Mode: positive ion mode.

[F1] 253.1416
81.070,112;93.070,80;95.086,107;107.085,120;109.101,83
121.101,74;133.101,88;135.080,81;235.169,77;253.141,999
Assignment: Best ion formula, uncertain: C12H22NaO4+. This scan alone may not settle the call. Observed at 273 s.
Ranked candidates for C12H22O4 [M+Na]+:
- Dodecanedioic acid, O=C(O)CCCCCCCCCCC(=O)O 16%
- something else 84%
Fragment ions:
- 81.070 C6H9+
- 93.070 C7H9+
- 95.086 C7H11+
- 107.085 C8H11+
- 109.101 C8H13+
- 133.101 C10H13+
- 135.080 C9H11O+
- 253.141 C12H22NaO4+ (precursor)

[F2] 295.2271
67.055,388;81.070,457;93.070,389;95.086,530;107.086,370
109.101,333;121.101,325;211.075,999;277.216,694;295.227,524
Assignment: C18H31O3+; most likely C18H30O3 as [M+H]+. No structure assigned. Observed at 295 s.
Fragment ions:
- 67.055 C5H7+
- 81.070 C6H9+
- 93.070 C7H9+
- 95.086 C7H11+
- 107.086 C8H11+
- 109.101 C8H13+
- 277.216 C18H29O2+
- 295.227 C18H31O3+ (precursor)

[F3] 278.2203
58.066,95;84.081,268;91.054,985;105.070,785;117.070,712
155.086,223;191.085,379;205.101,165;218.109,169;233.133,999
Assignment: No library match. Formula: undetermined. By mass alone: 84.081 C5H10N+, 58.066 C3H8N+. Commonly read as 84.081 (lysine or pipecolate immonium), though other structures fit. Observed at 267 s.

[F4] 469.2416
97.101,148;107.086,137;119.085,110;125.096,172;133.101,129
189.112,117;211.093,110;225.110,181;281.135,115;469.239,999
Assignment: Best ion formula, uncertain: C22H38NaO9+. Observed at 290 s.
Fragment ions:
- 97.101 C7H13+
- 107.086 C8H11+
- 119.085 C9H11+
- 125.096 C8H13O+
- 133.101 C10H13+
- 189.112 C9H17O4+
- 211.093 C9H16NaO4+
- 225.110 C10H18NaO4+
- 281.135 C13H22NaO5+
- 469.239 C22H38NaO9+ (precursor)

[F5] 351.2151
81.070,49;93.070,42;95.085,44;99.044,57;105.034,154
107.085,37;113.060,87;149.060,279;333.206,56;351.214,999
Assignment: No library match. Candidate ion formulas, none certain: C18H32NaO5+, score 0.10. By mass alone: 113.060 C6H9O2+, 107.085 C8H11+, 99.044 C5H7O2+, 95.085 C7H11+, 93.070 C7H9+, 81.070 C6H9+. Observed at 289 s.

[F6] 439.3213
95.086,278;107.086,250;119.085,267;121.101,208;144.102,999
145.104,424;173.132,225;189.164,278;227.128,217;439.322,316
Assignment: Composition C29H43O3+; not identified further. Observed at 286 s.
Fragment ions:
- 95.086 C7H11+
- 107.086 C8H11+
- 119.085 C9H11+
- 173.132 C13H17+
- 189.164 C14H21+
- 439.322 C29H43O3+ (precursor)

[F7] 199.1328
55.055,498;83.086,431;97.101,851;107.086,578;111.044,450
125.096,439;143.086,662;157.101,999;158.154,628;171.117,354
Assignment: Composition C11H19O3+; not identified further. Observed at 276 s.
Fragment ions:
- 55.055 C4H7+
- 83.086 C6H11+
- 97.101 C7H13+
- 107.086 C8H11+
- 111.044 C6H7O2+
- 125.096 C8H13O+

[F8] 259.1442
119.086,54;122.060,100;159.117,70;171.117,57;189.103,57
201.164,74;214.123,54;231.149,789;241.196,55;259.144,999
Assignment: C15H19N2O2+; most likely C15H18N2O2 as [M+H]+. No structure assigned. Observed at 281 s.
Fragment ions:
- 119.086 C9H11+
- 122.060 C7H8NO+
- 159.117 C12H15+
- 171.117 C13H15+
- 189.103 C11H13N2O+
- 214.123 C14H16NO+
- 231.149 C14H19N2O+
- 259.144 C15H19N2O2+ (precursor)

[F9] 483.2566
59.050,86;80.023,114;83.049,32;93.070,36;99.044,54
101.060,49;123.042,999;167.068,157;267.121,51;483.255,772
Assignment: Best ion formula, uncertain: C23H40NaO9+. This ion alone may not settle the call. Observed at 269 s.
Fragment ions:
- 59.050 C3H7O+
- 99.044 C5H7O2+
- 101.060 C5H9O2+
- 123.042 C5H8NaO2+
- 167.068 C7H12NaO3+
- 267.121 C12H20NaO5+
- 483.255 C23H40NaO9+ (precursor)

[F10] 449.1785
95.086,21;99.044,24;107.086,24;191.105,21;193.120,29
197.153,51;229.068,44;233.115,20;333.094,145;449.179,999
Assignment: C21H30NaO9+; most likely C21H30O9 as [M+Na]+. No structure assigned. Observed at 289 s.
Fragment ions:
- 95.086 C7H11+
- 99.044 C5H7O2+
- 107.086 C8H11+
- 191.105 C10H16NaO2+
- 193.120 C10H18NaO2+
- 197.153 C12H21O2+
- 229.068 C8H14NaO6+
- 233.115 C12H18NaO3+
- 333.094 C15H18NaO7+
- 449.179 C21H30NaO9+ (precursor)

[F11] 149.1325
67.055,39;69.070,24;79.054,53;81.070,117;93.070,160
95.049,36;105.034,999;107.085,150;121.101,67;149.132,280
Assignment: Composition C11H17+; not identified further. Observed at 264 s.

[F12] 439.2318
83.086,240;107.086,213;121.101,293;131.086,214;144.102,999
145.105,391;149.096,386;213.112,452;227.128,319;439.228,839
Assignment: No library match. Formula: undetermined. By mass alone: 149.096 C10H13O+, 144.102 C7H14NO2+, 131.086 C10H11+, 107.086 C8H11+, 83.086 C6H11+. Observed at 289 s.

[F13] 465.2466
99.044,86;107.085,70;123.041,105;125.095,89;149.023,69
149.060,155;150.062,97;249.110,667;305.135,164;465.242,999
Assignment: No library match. Formula: undetermined. By mass alone: 107.085 C8H11+, 99.044 C5H7O2+. Observed at 291 s.

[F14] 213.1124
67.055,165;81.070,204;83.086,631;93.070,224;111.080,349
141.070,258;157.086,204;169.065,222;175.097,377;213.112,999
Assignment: C11H17O4+; most likely C11H16O4 as [M+H]+. No structure assigned. Observed at 264 s.
Ranked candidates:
- 8-oxo-8-prop-2-ynoxyoctanoic acid, C#CCOC(=O)CCCCCCC(=O)O as [M+H]+ 22%
- 8-(oxiran-2-ylmethoxy)-8-oxooctanoic acid, O=C(O)CCCCCCC(=O)OCC1CO1 as [M+H-H2O]+ 7%
- something else 71%
Fragment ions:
- 67.055 C5H7+
- 81.070 C6H9+
- 83.086 C6H11+
- 93.070 C7H9+
- 111.080 C7H11O+
- 141.070 C11H9+
- 157.086 C8H13O3+
- 175.097 C8H15O4+
- 213.112 C11H17O4+ (precursor)

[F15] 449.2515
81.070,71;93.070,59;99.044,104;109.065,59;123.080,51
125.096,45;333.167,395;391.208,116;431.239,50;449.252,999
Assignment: C23H38NaO7+; most likely C23H38O7 as [M+Na]+. No structure assigned. This scan alone may not settle the call. Observed at 270 s.
Fragment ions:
- 81.070 C6H9+
- 93.070 C7H9+
- 99.044 C5H7O2+
- 109.065 C7H9O+
- 123.080 C8H11O+
- 125.096 C8H13O+
- 333.167 C17H26NaO5+
- 391.208 C20H32NaO6+
- 449.252 C23H38NaO7+ (precursor)

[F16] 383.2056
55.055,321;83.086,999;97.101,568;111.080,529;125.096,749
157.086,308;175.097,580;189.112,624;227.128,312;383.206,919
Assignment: Best ion formula, uncertain: C20H31O7+. This scan alone may not settle the call. Observed at 263 s.
Fragment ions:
- 55.055 C4H7+
- 83.086 C6H11+
- 97.101 C7H13+
- 111.080 C7H11O+
- 125.096 C8H13O+
- 157.086 C8H13O3+
- 175.097 C8H15O4+
- 189.112 C9H17O4+
- 227.128 C12H19O4+
- 383.206 C20H31O7+ (precursor)

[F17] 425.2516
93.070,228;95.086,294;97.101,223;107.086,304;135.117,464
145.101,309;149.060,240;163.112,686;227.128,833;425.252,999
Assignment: C23H37O7+; most likely C23H36O7 as [M+H]+. No structure assigned. Observed at 294 s.
Fragment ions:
- 93.070 C7H9+
- 95.086 C7H11+
- 97.101 C7H13+
- 107.086 C8H11+
- 135.117 C10H15+
- 145.101 C11H13+
- 149.060 C9H9O2+
- 163.112 C11H15O+
- 227.128 C12H19O4+
- 425.252 C23H37O7+ (precursor)

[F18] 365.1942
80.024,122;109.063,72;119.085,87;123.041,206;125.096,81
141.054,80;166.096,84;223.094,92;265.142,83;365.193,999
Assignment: Best ion formula, uncertain: C18H30NaO6+. This scan alone may not settle the call. Observed at 268 s.
Fragment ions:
- 109.063 C5H10NaO+
- 119.085 C9H11+
- 123.041 C5H8NaO2+
- 125.096 C8H13O+
- 141.054 C7H9O3+
- 223.094 C10H16NaO4+
- 365.193 C18H30NaO6+ (precursor)

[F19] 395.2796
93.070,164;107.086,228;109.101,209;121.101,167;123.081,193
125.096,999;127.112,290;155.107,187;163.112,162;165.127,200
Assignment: Composition C23H39O5+; not identified further. This scan alone may not settle the call. Observed at 285 s.
Fragment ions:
- 93.070 C7H9+
- 107.086 C8H11+
- 109.101 C8H13+
- 123.081 C8H11O+
- 125.096 C8H13O+
- 127.112 C8H15O+
- 155.107 C9H15O2+
- 163.112 C11H15O+
- 165.127 C11H17O+

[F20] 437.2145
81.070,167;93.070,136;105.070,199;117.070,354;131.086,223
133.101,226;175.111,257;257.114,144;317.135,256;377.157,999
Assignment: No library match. Candidate ion formulas, none certain: C21H34NaO8+, score 0.37. By mass alone: 133.101 C10H13+, 131.086 C10H11+, 117.070 C9H9+, 105.070 C8H9+, 93.070 C7H9+, 81.070 C6H9+. Observed at 269 s.

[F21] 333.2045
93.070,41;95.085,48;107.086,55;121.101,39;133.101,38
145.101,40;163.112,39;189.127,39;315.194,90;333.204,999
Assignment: Best ion formula, uncertain: C18H30NaO4+. This scan alone may not settle the call. Observed at 292 s.
Fragment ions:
- 93.070 C7H9+
- 95.085 C7H11+
- 107.086 C8H11+
- 133.101 C10H13+
- 145.101 C11H13+
- 163.112 C11H15O+
- 189.127 C13H17O+
- 333.204 C18H30NaO4+ (precursor)

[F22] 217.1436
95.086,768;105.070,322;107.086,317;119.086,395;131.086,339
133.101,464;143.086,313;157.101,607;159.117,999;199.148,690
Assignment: C11H21O4+; most likely C11H20O4 as [M+H]+. No structure assigned. Observed at 276 s.
Fragment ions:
- 95.086 C7H11+
- 105.070 C8H9+
- 107.086 C8H11+
- 119.086 C9H11+
- 131.086 C10H11+
- 133.101 C10H13+

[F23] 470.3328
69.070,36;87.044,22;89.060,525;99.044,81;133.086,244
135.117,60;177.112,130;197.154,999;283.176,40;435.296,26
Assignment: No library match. Candidate ion formulas, none certain: C22H48NO9+, score 0.67. Top candidate: [M+NH4]+ of C22H44O9. Assuming C22H48NO9+: assigned ions: 197.154 C12H21O2+, 177.112 C8H17O4+, 135.117 C10H15+, 133.086 C6H13O3+, 99.044 C5H7O2+, 89.060 C4H9O2+. Observed at 284 s.

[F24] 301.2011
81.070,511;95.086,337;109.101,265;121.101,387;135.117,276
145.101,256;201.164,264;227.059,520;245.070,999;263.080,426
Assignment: Composition C16H29O5+; not identified further. This ion alone may not settle the call. Observed at 279 s.
Fragment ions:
- 81.070 C6H9+
- 95.086 C7H11+
- 109.101 C8H13+
- 135.117 C10H15+
- 145.101 C11H13+
- 201.164 C15H21+

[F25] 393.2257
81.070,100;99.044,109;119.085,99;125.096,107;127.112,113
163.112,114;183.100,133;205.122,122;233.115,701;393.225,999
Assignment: C20H34NaO6+; most likely C20H34O6 as [M+Na]+. No structure assigned. Observed at 281 s.
Fragment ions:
- 81.070 C6H9+
- 99.044 C5H7O2+
- 119.085 C9H11+
- 125.096 C8H13O+
- 127.112 C8H15O+
- 163.112 C11H15O+
- 205.122 C13H17O2+
- 233.115 C12H18NaO3+
- 393.225 C20H34NaO6+ (precursor)

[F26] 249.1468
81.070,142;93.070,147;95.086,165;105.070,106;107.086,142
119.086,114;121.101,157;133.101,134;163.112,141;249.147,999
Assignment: Best ion formula, uncertain: C13H22NaO3+. This ion alone may not settle the call. Observed at 286 s.
Fragment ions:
- 81.070 C6H9+
- 93.070 C7H9+
- 95.086 C7H11+
- 105.070 C8H9+
- 107.086 C8H11+
- 119.086 C9H11+
- 133.101 C10H13+
- 163.112 C11H15O+
- 249.147 C13H22NaO3+ (precursor)

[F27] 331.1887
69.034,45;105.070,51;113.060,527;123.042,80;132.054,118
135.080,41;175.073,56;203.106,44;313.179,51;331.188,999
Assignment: Best ion formula, uncertain: C18H28NaO4+. This scan alone may not settle the call. Observed at 292 s.
Fragment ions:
- 69.034 C4H5O+
- 105.070 C8H9+
- 113.060 C6H9O2+
- 123.042 C5H8NaO2+
- 135.080 C9H11O+
- 175.073 C9H12NaO2+
- 203.106 C13H15O2+
- 331.188 C18H28NaO4+ (precursor)

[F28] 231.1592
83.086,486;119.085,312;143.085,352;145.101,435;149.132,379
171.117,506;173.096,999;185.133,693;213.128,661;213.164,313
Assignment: C12H23O4+; most likely C12H22O4 as [M+H]+. No structure assigned. This scan alone may not settle the call. Observed at 274 s.
Fragment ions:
- 83.086 C6H11+
- 119.085 C9H11+
- 143.085 C11H11+
- 145.101 C11H13+
- 149.132 C11H17+

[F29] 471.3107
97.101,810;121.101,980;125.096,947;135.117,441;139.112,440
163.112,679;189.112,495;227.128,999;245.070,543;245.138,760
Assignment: Composition C29H43O5+; not identified further. This scan alone may not settle the call. Observed at 280 s.
Fragment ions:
- 97.101 C7H13+
- 125.096 C8H13O+
- 135.117 C10H15+
- 139.112 C9H15O+
- 163.112 C11H15O+
- 189.112 C9H17O4+
- 227.128 C12H19O4+
- 245.138 C12H21O5+

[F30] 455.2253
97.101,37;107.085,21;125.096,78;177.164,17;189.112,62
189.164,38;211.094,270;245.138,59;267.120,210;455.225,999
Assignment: Best ion formula, uncertain: C21H36NaO9+. Observed at 275 s.
Fragment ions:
- 97.101 C7H13+
- 107.085 C8H11+
- 125.096 C8H13O+
- 177.164 C13H21+
- 189.112 C9H17O4+
- 189.164 C14H21+
- 211.094 C9H16NaO4+
- 245.138 C12H21O5+
- 267.120 C12H20NaO5+
- 455.225 C21H36NaO9+ (precursor)

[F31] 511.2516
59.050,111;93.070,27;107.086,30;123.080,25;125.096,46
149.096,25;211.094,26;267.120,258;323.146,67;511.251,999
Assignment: Best ion formula, uncertain: C24H40NaO10+. Observed at 280 s.
Fragment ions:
- 59.050 C3H7O+
- 93.070 C7H9+
- 107.086 C8H11+
- 123.080 C8H11O+
- 125.096 C8H13O+
- 149.096 C10H13O+
- 211.094 C9H16NaO4+
- 267.120 C12H20NaO5+
- 323.146 C15H24NaO6+
- 511.251 C24H40NaO10+ (precursor)

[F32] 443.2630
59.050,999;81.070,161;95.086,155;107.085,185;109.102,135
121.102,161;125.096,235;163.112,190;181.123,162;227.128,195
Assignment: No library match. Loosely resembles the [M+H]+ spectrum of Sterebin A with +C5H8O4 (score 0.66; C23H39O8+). Candidate ion formulas, none certain: C23H39O8+, score 0.32. By mass alone: 163.112 C11H15O+, 125.096 C8H13O+, 109.102 C8H13+, 107.085 C8H11+, 95.086 C7H11+, 81.070 C6H9+, 59.050 C3H7O+. Observed at 271 s.

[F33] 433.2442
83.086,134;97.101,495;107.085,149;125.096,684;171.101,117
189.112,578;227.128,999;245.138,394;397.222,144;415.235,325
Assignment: Likely magnesium adduct ion: MgC18H39N3O5S+. Observed at 279 s.

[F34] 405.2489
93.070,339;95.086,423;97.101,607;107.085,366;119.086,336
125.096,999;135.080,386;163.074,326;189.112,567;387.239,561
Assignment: Best ion formula, uncertain: C20H37O8+. Observed at 268 s.
Fragment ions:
- 93.070 C7H9+
- 95.086 C7H11+
- 97.101 C7H13+
- 107.085 C8H11+
- 119.086 C9H11+
- 125.096 C8H13O+
- 135.080 C9H11O+
- 189.112 C9H17O4+
- 387.239 C20H35O7+

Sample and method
Source given for the study: environmental samples
MS platform: Q Exactive
Study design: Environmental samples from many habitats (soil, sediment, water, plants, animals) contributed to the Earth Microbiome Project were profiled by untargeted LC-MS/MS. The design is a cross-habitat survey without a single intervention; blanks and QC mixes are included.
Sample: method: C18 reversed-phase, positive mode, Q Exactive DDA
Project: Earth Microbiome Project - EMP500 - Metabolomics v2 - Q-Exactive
